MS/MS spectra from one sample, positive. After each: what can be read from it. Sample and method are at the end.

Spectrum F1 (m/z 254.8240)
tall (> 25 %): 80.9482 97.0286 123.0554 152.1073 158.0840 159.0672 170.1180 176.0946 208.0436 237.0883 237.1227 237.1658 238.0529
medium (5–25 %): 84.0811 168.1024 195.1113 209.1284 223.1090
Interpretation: Probably not a sample metabolite as such: salt cluster ion, Cl4Na5+. A better scan would help confirm this. (p = 0.89). tR 0.7 min.

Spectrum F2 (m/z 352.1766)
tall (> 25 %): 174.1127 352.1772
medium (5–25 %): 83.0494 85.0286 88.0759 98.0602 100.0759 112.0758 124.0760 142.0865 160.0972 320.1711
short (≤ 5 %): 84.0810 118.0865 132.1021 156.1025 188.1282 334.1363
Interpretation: Formula candidates: C18H26NO6+, score 0.61. If right, neutral C18H25NO6, [M+H]+. Under C18H26NO6+: assigned ions: 188.1282 C9H18NO3+, 174.1127 C8H16NO3+, 160.0972 C7H14NO3+, 156.1025 C8H14NO2+, 142.0865 C7H12NO2+, 132.1021 C6H14NO2+, 124.0760 C7H10NO+, 118.0865 C5H12NO2+, 112.0758 C6H10NO+, 100.0759 C5H10NO+, 98.0602 C5H8NO+, 88.0759 C4H10NO+, 85.0286 C4H5O2+, 84.0810 C5H10N+, 83.0494 C5H7O+. tR 0.7 min.

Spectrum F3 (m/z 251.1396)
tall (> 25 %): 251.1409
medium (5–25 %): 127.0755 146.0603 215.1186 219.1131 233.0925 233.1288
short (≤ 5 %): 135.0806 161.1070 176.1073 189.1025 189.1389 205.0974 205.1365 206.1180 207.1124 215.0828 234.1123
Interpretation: Neutral losses: H2O to 233.1288, CH4O to 219.1131, 2 H2O to 215.1186, C2H6O to 205.0974. Fragments with one fitting formula: 161.1070 C10H13N2+, 135.0806 C9H11O+, 127.0755 C7H11O2+. tR 0.7 min.

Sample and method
Source given for the study: Ocean Environmental Samples
Acquired on: Q Exactive
Method: Q Exactive
Dataset: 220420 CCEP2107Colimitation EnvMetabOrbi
Keywords: Ocean
Accession: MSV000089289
